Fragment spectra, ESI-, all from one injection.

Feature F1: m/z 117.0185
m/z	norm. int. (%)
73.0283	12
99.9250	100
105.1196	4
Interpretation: Best ion formula, uncertain: C4H5O4-. The spectrum may be mixed. Retention time: 200 s. CE 57.

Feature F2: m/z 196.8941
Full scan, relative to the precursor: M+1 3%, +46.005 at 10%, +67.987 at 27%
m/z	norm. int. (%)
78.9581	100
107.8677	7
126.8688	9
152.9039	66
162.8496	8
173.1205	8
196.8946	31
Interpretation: Reads as inorganic or metal-containing ion. Estimated probability 0.65. Retention time: 200 s. CE 57.

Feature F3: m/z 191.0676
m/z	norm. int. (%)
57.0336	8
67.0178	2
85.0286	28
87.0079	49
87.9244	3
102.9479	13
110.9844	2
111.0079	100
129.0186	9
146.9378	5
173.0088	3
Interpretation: Best ion formula, uncertain: C6H11N2O5-. Estimated probability 0.80. The spectrum may be mixed. Retention time: 202 s. CE 57.
Peak formulas, by exact mass: m/z 57.0336 C3H5O- | m/z 85.0286 C4H5O2- | m/z 87.0079 C3H3O3- | m/z 111.0079 C5H3O3- | m/z 129.0186 C5H5O4-

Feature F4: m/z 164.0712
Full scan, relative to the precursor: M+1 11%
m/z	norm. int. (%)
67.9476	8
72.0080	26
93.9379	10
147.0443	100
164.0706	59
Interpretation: Likely formula C9H11NO2 ([M-H]-, ion C9H10NO2-). This scan alone may not settle the call. Estimated probability 0.91. Retention time: 202 s. CE 57.
Ranked candidates for C9H11NO2 [M-H]-: Phenylalanine, NC(Cc1ccccc1)C(=O)O, p=0.13 | none of these, p=0.87
Peak formulas, by exact mass: m/z 72.0080 C2H2NO2- | m/z 147.0443 C9H7O2- | m/z 164.0706 precursor

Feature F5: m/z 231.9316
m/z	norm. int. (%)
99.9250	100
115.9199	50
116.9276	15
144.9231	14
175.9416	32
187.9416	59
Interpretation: Reads as inorganic or metal-containing ion. Estimated probability 0.80. Retention time: 202 s. CE 57.

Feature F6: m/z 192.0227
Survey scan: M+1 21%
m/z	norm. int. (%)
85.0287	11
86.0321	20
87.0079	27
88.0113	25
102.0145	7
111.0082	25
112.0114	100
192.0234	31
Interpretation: The ion is C6H7O7-. What was isolated is the M+1 isotope of that ion. Retention time: 203 s. CE 57.

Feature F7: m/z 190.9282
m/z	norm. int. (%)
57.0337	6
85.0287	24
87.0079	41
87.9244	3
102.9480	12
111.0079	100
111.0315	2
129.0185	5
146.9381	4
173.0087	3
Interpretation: Reads as inorganic or metal-containing ion. This scan alone may not settle the call. Estimated probability 0.78. The spectrum may be mixed. Retention time: 203 s. CE 57.

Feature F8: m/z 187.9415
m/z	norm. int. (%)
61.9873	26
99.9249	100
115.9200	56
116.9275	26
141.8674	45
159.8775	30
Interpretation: Reads as inorganic or metal-containing ion. Estimated probability 0.80. Retention time: 204 s. CE 57.

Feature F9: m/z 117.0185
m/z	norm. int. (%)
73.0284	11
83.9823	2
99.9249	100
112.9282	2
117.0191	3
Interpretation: Best ion formula, uncertain: C4H5O4-. The spectrum may be mixed. Retention time: 204 s. CE 57.

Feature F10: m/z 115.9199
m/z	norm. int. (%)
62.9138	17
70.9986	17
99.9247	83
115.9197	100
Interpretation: Reads as inorganic or metal-containing ion. This scan alone may not settle the call. Estimated probability 0.78. The spectrum may be mixed. Retention time: 205 s. CE 57.

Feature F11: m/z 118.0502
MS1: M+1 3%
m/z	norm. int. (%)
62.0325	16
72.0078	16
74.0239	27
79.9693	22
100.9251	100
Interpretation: Best ion formula, uncertain: C4H8NO3-. Retention time: 206 s. CE 57.

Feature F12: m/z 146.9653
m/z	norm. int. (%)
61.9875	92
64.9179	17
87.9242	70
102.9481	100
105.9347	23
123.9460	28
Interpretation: Reads as inorganic or metal-containing ion. Estimated probability 0.80. The spectrum may be mixed. Retention time: 206 s. CE 57.

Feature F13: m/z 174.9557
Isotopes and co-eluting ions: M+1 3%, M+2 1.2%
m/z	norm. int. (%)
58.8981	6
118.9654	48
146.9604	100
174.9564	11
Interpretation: Best ion formula, uncertain: CH5O6P2-. Estimated probability 0.52. Retention time: 206 s. CE 57.
Ranked candidates for CH6O6P2 [M-H]-: Medronic acid, O=P(O)(O)CP(=O)(O)O, p=0.41 | none of these, p=0.59
Peak formulas, by exact mass: m/z 146.9604 H5O5P2- | m/z 174.9564 precursor

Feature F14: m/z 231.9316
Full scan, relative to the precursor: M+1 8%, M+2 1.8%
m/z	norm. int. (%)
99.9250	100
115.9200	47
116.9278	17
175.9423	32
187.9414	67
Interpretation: Reads as inorganic or metal-containing ion. Estimated probability 0.80. Retention time: 207 s. CE 57.

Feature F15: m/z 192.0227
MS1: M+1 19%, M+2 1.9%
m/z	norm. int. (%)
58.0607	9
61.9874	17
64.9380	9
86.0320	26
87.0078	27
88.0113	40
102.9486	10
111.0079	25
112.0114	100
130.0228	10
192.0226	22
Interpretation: The ion is C6H7O7-. What was isolated is the M+1 isotope of that ion. Retention time: 207 s. CE 57.

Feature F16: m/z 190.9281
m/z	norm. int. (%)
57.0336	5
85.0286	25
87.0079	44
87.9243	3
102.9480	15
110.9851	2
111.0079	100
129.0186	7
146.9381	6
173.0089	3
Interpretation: Reads as inorganic or metal-containing ion. This scan alone may not settle the call. Estimated probability 0.78. The spectrum may be mixed. Retention time: 207 s. CE 57.

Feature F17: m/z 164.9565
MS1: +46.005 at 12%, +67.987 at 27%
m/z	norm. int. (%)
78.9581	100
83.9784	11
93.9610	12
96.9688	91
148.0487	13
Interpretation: [M-H]- of CH2F3O4P; best candidate, uncertain: trifluoromethyl dihydrogen phosphate, O=P(O)(O)OC(F)(F)F. Retention time: 207 s. CE 57.

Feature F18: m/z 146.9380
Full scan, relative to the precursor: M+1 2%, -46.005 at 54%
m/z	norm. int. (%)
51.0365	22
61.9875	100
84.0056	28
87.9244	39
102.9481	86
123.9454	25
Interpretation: Reads as inorganic or metal-containing ion. Estimated probability 0.80. Retention time: 208 s. CE 57.

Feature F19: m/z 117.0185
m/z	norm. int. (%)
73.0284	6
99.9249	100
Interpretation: Best ion formula, uncertain: C4H5O4-. The spectrum may be mixed. Retention time: 208 s. CE 57.

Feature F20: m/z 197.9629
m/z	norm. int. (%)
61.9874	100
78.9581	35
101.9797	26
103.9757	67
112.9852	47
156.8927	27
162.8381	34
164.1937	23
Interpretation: Reads as inorganic or metal-containing ion. Estimated probability 0.80. Retention time: 209 s. CE 57.

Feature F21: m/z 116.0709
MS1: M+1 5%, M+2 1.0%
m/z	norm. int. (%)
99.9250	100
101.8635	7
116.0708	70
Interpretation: Best ion formula, uncertain: C5H10NO2-. This scan alone may not settle the call. Retention time: 210 s. CE 57.

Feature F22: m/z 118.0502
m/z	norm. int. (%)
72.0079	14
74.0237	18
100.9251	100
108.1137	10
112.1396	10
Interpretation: The ion is C4H8NO3-. This scan alone may not settle the call. The spectrum may be mixed. Retention time: 211 s. CE 57.

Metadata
Instrument: Thermo Q Exactive HF hybrid Orbitrap
Sample: treatment: Trihexyphenidylhydrochloride; medium: Brain Heart Infusion; run type: medium control; dose: 20 µM; material: bacterial growth medium; chromatography: HILIC; ACQUITY UPLC BEH Amide (150 x 2.1mm,1.7um)
Study: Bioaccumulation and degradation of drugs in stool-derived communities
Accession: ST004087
